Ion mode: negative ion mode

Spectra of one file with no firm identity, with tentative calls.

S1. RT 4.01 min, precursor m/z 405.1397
403.131  7 / 387.131  8 / 225.077  13 (C11H13O5-) /
210.053  9 / 207.066  10 (C11H11O4-) / 192.042  51 (C10H8O4-•) /
177.019  100 (C9H5O4-) / 149.024  15 (C8H5O3-) / 139.063  6 /
119.035  19 (C4H7O4-) / 113.024  18 (C5H5O3-) / 101.024  25 (C4H5O3-) /
96.959  6 / 89.024  55 (C3H5O3-) / 87.009  7 (C3H3O3-) /
85.030  9 (C4H5O2-) / 71.014  43 (C3H3O2-) / 59.014  61 (C2H3O2-) /
58.002  6 / 50.995  6
Annotation: [M-H]- of C17H26O11; a weak lead is COc1cc(C(O)C(O)COC2OC(CO)C(O)C(O)C2O)cc(OC)c1O or something close to it.
Possible structures for C17H26O11 [M-H]- (probability): COc1cc(C(O)C(O)COC2OC(CO)C(O)C(O)C2O)cc(OC)c1O: 16%; other: 84%

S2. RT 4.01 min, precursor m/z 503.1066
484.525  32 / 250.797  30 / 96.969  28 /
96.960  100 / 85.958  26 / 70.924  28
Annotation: Reads as inorganic or metal-containing ion.

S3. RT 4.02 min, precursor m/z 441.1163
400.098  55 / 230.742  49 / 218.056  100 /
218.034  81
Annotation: Composition C17H26ClO11-; not identified further. This ion alone may not settle the call.

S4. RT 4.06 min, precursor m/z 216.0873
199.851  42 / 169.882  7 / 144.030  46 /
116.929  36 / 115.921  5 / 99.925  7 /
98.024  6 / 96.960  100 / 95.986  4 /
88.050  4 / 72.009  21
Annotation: Ion C9H14NO5-, likely [M-H]- of C9H15NO5; structure open. Some main peaks are unassigned, so the spectrum may be mixed.

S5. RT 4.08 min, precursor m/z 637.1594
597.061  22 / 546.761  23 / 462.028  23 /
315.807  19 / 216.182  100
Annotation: Ion formula probably C23H34NaO19-. This ion alone may not settle the call. Some main peaks are unassigned, so the spectrum may be mixed.

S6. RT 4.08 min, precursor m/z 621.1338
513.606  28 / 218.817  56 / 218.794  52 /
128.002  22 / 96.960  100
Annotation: Reads as inorganic or metal-containing ion.

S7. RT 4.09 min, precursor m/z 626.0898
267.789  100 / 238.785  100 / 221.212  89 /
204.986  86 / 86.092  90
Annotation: Reads as inorganic or metal-containing ion.

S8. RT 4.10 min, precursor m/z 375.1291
357.082  25 / 310.931  9 / 287.824  8 /
252.967  9 / 162.031  12 / 151.040  100 (C8H7O3-) /
145.029  11 (C9H5O2-) / 139.040  10 (C7H7O3-) / 136.016  36 (C7H4O3-•) /
108.021  11 (C6H4O2-•) / 89.024  23 (C3H5O3-) / 72.993  73 (C2HO3-) /
72.094  9 / 71.014  18 (C3H3O2-) / 63.980  9 /
61.058  9 / 59.014  29 (C2H3O2-)
Annotation: Ion formula probably C16H23O10-.

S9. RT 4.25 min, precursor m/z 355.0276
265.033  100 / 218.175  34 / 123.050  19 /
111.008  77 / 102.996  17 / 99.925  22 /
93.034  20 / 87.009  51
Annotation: Fragments with one fitting formula: 111.008 C5H3O3-, 93.034 C6H5O-, 87.009 C3H3O3-. Often a marker: 93.034 (phenolate); isomers are possible. Formula candidates: C18H11O6S- (score 0.45, explains 61%). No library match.

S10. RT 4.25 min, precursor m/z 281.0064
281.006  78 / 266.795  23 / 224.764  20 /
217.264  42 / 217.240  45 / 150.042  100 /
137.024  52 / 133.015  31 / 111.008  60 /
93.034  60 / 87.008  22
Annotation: Fragments with one fitting formula: 137.024 C7H5O3-, 111.008 C5H3O3-, 93.034 C6H5O-, 87.008 C3H3O3-. Often a marker: 137.024 (hydroxybenzoate), 93.034 (phenolate); isomers are possible. No confident formula. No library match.

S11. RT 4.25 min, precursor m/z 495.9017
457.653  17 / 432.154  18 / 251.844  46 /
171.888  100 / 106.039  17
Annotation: Reads as inorganic or metal-containing ion.

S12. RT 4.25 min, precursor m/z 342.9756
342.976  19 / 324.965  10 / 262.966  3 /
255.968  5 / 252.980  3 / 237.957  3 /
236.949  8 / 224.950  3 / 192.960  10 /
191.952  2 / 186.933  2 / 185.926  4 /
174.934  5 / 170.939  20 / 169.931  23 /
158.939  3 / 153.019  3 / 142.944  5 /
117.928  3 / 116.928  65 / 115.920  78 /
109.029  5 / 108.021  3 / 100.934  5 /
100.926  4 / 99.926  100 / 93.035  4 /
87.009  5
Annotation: Reads as inorganic or metal-containing ion.

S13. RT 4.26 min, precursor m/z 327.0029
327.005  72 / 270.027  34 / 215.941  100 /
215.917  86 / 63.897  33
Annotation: Reads as inorganic or metal-containing ion.

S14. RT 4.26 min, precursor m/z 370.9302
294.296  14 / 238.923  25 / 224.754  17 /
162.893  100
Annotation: Reads as inorganic or metal-containing ion.

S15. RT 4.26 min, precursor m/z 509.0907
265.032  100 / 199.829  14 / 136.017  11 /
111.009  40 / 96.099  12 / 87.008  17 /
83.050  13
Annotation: Fragments with one fitting formula: 111.009 C5H3O3-, 87.008 C3H3O3-, 83.050 C5H7O-. No confident formula. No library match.

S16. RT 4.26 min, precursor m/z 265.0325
265.033  80 (C10H10NaO7- precursor) / 239.018  4 / 221.042  2 /
195.027  4 / 177.017  7 (C7H6NaO4- (loss of C3H4O3)) / 164.896  3 /
159.007  3 / 151.038  3 / 137.024  23 (C7H5O3-) /
127.001  2 / 120.975  2 / 114.086  2 /
111.009  100 (C5H3O3-) / 110.037  4 / 109.029  8 (C6H5O2-) /
93.035  56 (C6H5O-) / 87.009  15 (C3H3O3-) / 83.050  5 (C5H7O-) /
67.019  7 (C4H3O-) / 65.040  6 (C5H5-) / 59.014  4
Annotation: Ion C10H10NaO7-, likely [M+Na-2H]- of C10H12O7; structure open. This ion alone may not settle the call.

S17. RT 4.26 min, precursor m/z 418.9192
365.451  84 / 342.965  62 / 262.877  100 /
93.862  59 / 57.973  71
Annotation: Reads as inorganic or metal-containing ion.

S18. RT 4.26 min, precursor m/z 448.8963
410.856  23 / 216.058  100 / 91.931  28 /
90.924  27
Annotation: Reads as inorganic or metal-containing ion.

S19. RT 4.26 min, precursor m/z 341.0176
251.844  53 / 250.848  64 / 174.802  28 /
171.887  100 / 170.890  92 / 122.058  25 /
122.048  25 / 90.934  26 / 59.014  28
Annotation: Reads as inorganic or metal-containing ion.
